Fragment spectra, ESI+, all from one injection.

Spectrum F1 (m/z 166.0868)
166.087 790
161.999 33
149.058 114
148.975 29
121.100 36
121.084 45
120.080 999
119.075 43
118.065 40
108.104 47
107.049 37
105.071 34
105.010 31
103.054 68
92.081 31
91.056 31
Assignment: Likely Phenylalanine, NC(Cc1ccccc1)C(=O)O (C9H11NO2, [M+H]+). Class: Carboxylic acids and derivatives. Estimated probability 0.90. tR 47 s.
Chance of each structure for C9H11NO2 [M+H]+: 0.90 Phenylalanine, NC(Cc1ccccc1)C(=O)O; 0.10 other
Fragment ions: m/z 103.054 C8H7+ loss of CH5NO2; m/z 118.065 C8H8N+ loss of CH4O2; m/z 120.080 C8H10N+ phenylalanine immonium; m/z 149.058 C9H9O2+ loss of NH3; m/z 166.087 C9H12NO2+ precursor

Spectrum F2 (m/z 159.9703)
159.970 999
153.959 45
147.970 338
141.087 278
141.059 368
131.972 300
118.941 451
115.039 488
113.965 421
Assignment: Best ion formula, uncertain: C4H2NO4S+. A better scan would help confirm this. tR 51 s.

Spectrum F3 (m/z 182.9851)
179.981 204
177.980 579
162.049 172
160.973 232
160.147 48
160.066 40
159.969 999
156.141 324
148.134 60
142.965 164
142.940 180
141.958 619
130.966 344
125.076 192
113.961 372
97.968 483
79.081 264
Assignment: Likely inorganic or metal-containing ion. Estimated probability 0.80. tR 52 s.

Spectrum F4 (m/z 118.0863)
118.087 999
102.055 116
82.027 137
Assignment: The ion is C5H12NO2+. A better scan would help confirm this. tR 53 s.

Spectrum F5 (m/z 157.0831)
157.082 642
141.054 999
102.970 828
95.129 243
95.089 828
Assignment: Best ion formula, uncertain: C6H14NaO3+. This ion alone may not settle the call. tR 54 s.

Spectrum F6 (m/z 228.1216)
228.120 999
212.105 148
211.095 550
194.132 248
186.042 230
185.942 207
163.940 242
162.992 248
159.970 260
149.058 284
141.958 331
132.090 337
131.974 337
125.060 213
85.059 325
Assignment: Best ion formula, uncertain: C9H19NNaO4+. This ion alone may not settle the call. tR 60 s.

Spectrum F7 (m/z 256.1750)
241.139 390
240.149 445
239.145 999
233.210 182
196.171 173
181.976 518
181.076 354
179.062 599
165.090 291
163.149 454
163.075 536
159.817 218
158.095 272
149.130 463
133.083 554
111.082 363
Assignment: The ion is C10H26NO6+. A better scan would help confirm this. Some main peaks are unassigned, so the spectrum may be mixed. tR 66 s.

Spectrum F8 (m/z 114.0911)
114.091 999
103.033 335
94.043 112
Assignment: Best ion formula, uncertain: C6H12NO+. A better scan would help confirm this. tR 69 s.

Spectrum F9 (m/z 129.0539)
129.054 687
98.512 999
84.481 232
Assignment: Best ion formula, uncertain: C6H9O3+. A better scan would help confirm this. tR 70 s.

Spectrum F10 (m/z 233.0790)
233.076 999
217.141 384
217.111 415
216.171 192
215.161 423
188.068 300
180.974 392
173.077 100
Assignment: The ion is C11H14NaO4+. This ion alone may not settle the call. Some main peaks are unassigned, so the spectrum may be mixed. tR 71 s.

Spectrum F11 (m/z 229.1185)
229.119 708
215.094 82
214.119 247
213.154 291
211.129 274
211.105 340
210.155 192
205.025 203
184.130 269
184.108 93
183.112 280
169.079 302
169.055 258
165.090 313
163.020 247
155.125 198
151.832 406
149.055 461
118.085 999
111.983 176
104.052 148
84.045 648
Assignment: Best ion formula, uncertain: C10H17N2O4+. tR 75 s.

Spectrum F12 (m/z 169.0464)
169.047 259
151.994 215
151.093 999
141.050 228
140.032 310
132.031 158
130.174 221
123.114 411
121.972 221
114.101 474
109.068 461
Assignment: The ion is C6H10NaO4+. This ion alone may not settle the call. Some main peaks are unassigned, so the spectrum may be mixed. tR 76 s.

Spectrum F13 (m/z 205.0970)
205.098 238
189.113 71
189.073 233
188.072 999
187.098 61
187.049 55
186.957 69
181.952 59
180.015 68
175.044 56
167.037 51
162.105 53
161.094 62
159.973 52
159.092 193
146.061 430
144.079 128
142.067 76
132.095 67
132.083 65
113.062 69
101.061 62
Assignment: Likely Tryptophan, NC(Cc1c[nH]c2ccccc12)C(=O)O (C11H12N2O2, [M+H]+). Class: Indoles and derivatives. A better scan would help confirm this. Estimated probability 0.72. tR 76 s.
Chance of each structure for C11H12N2O2 [M+H]+: 0.72 Tryptophan, NC(Cc1c[nH]c2ccccc12)C(=O)O; 0.28 other
Fragment ions: m/z 101.061 C5H9O2+; m/z 144.079 C10H10N+ loss of CH3NO2; m/z 146.061 C9H8NO+ loss of C2H5NO; m/z 159.092 C10H11N2+ tryptophan immonium; m/z 188.072 C11H10NO2+ loss of NH3; m/z 205.098 C11H13N2O2+ precursor

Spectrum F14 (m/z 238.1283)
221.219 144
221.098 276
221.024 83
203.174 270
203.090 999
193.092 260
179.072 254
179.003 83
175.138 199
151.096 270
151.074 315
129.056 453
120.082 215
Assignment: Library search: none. Candidate ion formulas, none certain: C9H20NO6+, score 0.64. If C9H20NO6+: assigned ions: 203.090 C9H15O5+, 151.096 C6H15O4+, 129.056 C6H9O3+. Mass differences fit H2O + NH3 to 203.090. tR 78 s.

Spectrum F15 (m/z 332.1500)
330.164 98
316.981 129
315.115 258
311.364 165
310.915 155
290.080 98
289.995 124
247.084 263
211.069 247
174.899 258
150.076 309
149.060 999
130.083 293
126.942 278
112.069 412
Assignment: The ion is C18H22NO5+. A better scan would help confirm this. Some main peaks are unassigned, so the spectrum may be mixed. tR 84 s.

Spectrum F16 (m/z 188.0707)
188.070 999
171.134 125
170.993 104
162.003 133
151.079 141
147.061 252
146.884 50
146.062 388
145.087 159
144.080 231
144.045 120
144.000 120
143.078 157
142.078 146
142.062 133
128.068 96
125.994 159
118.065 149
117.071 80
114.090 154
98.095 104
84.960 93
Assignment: The ion is C11H10NO2+. tR 89 s.

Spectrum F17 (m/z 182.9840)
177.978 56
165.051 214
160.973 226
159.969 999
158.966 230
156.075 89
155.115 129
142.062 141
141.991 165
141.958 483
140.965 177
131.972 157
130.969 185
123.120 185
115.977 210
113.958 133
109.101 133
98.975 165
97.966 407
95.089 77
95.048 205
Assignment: Likely inorganic or metal-containing ion. A better scan would help confirm this. Estimated probability 0.78. tR 91 s.

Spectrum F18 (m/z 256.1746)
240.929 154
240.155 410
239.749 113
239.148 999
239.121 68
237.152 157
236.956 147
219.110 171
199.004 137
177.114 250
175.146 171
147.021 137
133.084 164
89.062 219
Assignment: The ion is C10H26NO6+. A better scan would help confirm this. tR 94 s.

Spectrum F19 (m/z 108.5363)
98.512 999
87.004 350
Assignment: Likely inorganic or metal-containing ion. A better scan would help confirm this. Estimated probability 0.55. tR 94 s.

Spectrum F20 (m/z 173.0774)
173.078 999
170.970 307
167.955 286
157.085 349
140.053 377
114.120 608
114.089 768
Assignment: Best ion formula, uncertain: C6H14NaO4+. This ion alone may not settle the call. tR 94 s.

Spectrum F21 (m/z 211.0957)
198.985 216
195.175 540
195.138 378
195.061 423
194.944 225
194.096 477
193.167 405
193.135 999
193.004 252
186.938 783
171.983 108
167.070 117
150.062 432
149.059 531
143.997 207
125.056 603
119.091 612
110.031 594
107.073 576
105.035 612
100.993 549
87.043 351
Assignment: The ion is C11H15O4+. A better scan would help confirm this. Some main peaks are unassigned, so the spectrum may be mixed. tR 95 s.

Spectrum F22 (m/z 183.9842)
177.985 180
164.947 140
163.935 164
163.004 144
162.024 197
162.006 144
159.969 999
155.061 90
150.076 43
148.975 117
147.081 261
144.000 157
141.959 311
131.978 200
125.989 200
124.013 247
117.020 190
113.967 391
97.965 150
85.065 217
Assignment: Likely inorganic or metal-containing ion. A better scan would help confirm this. Estimated probability 0.74. tR 95 s.

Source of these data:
Sample origin: Homo sapiens
Mass spectrometer: maXis
Study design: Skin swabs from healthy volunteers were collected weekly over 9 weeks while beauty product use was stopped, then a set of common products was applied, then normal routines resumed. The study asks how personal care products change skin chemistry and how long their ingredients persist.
Treatment: common beauty products applied
Material: skin swab, Arm
Time: week 5.5
Method: C18 positive ESI, maXis Q-TOF
Clinical group: healthy
Dataset: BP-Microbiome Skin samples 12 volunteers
